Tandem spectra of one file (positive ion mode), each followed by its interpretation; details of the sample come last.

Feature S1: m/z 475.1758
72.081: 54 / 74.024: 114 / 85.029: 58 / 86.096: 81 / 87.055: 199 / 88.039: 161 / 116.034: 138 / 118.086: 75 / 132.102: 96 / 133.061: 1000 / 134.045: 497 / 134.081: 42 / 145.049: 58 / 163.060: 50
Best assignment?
Small ions: 118.086 C5H12NO2+, 116.034 C4H6NO3+, 88.039 C3H6NO2+, 87.055 C3H7N2O+, 86.096 C5H12N+, 85.029 C4H5O2+, 74.024 C2H4NO2+, 72.081 C4H10N+. No confident formula. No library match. It comes off at 0.3 min.

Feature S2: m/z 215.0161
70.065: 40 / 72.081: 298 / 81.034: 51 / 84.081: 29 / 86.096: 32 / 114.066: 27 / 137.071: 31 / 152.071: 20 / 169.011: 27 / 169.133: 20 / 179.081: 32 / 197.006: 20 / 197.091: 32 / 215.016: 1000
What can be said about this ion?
Candidate ion formulas, none certain: C4H11N2O4S2+ (score 0.15, explains 38%). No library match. It comes off at 0.4 min.

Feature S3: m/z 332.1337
85.028: 59 = C4H5O2+ / 108.081: 1000 = C7H10N+ / 109.084: 72 / 134.060: 54 = C8H8NO+ (C6H14O7 lost) / 136.062: 157 / 136.076: 174 = C8H10NO+ (C6H12O7 lost) / 137.065: 54 / 152.071: 943 = C8H10NO2+ (C6H12O6 lost) / 153.041: 56 / 153.074: 87 / 170.081: 418 = C8H12NO3+ (C6H10O5 lost) / 314.123: 472 = C14H20NO7+ (H2O lost) / 315.126: 90 / 332.133: 646 = C14H22NO8+ (precursor)
Best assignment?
[M+H]+ of C14H21NO8; a weak lead is Pyridoxine + O-Hex, Cc1ncc(COC2OC(CO)C(O)C(O)C2O)c(CO)c1O or something close to it. Class: Pyridines and derivatives. It comes off at 0.4 min.
Possible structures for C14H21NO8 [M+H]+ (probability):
- Pyridoxine + O-Hex, Cc1ncc(COC2OC(CO)C(O)C(O)C2O)c(CO)c1O, p=24%
- Cc1ncc(COCC2OC(O)C(O)C(O)C2O)c(CO)c1O, p=6%
- Cc1ncc(COC2(CO)OC(CO)C(O)C2O)c(CO)c1O, p=4%
- not listed, p=66%

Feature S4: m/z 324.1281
60.056: 228 / 85.029: 133 = C4H5O2+ / 86.097: 953 = C5H12N+ / 87.100: 55 / 91.039: 46 = C3H7O3+ / 97.028: 45 = C5H5O2+ / 121.065: 58 = C8H9O+ / 127.039: 90 = C6H7O3+ (C6H15NO6 lost) / 127.087: 92 / 132.102: 1000 = C6H14NO2+ (C6H8O7 lost) / 133.105: 73 / 145.050: 59 = C6H9O4+ (C6H13NO5 lost) / 264.134: 49
Annotation?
Ion formula probably C12H22NO9+. Another ion of the same compound would help confirm this. It comes off at 0.4 min.

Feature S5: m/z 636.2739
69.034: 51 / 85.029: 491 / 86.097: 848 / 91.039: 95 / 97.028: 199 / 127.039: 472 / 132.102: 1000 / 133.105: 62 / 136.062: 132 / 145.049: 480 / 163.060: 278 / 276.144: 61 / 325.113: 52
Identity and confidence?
Small ions: 91.039 C3H7O3+, 86.097 C5H12N+, 85.029 C4H5O2+, 69.034 C4H5O+. Commonly read as 86.097 (leucine or isoleucine immonium), though other structures fit. No confident formula. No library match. It comes off at 0.4 min.

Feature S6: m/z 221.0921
130.065: 327 = C9H8N+ (C2H5NO3 lost) / 132.044: 140 = C8H6NO+ (C3H7NO2 lost) / 157.076: 238 = C10H9N2+ (CH2O2 + H2O lost) / 158.060: 580 = C10H8NO+ (CH5NO2 lost) / 159.063: 70 / 174.112: 87 / 175.086: 1000 = C10H11N2O+ (CH2O2 lost) / 176.072: 46 / 176.090: 123 / 203.081: 139 = C11H11N2O2+ (H2O lost) / 204.065: 41 = C11H10NO3+ (NH3 lost) / 221.092: 136 = C11H13N2O3+ (precursor)
Annotation?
[M+H]+ of C11H12N2O3; best candidate, uncertain: Oxindolylalanine, NC(CC1C(=O)Nc2ccccc21)C(=O)O. It comes off at 0.4 min.
Possible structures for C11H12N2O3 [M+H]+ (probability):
- Oxindolylalanine, NC(CC1C(=O)Nc2ccccc21)C(=O)O, p=63%
- O=C(O)C1CC2c3ccccc3NOC2N1, p=4%
- 2-(3-amino-2-oxo-3,4-dihydro-1H-quinolin-4-yl)acetic acid, NC1C(=O)Nc2ccccc2C1CC(=O)O, p=4%
- O=C(O)C1CC2(O)c3ccccc3NC2N1, p=3%
- not listed, p=26%

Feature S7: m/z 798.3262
61.029: 137 = C2H5O2+ / 69.034: 58 = C4H5O+ / 85.029: 743 = C4H5O2+ / 86.097: 840 = C5H12N+ / 91.039: 396 = C3H7O3+ / 97.028: 325 = C5H5O2+ / 127.039: 724 = C6H7O3+ / 132.102: 944 = C6H14NO2+ / 133.105: 59 / 145.050: 874 = C6H9O4+ / 163.060: 1000 = C6H11O5+ / 164.063: 54 / 276.144: 144 = C12H22NO6+ / 325.113: 281 = C12H21O10+
Annotation?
Ion formula probably C30H56NO23+. It comes off at 0.4 min.

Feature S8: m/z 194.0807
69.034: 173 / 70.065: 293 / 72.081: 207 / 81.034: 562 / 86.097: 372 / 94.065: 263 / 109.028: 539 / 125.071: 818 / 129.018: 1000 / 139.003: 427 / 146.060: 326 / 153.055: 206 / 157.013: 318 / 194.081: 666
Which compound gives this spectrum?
Ion formula probably C10H12NO3+. A better scan would help confirm this. It comes off at 0.4 min.

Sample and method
Organism: Mus musculus
Acquired on: Q Exactive
Study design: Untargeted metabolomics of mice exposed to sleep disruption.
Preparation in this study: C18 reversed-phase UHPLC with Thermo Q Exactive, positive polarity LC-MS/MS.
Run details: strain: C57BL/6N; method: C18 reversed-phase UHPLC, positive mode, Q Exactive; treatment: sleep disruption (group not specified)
Dataset: ONR MouseStudy
MassIVE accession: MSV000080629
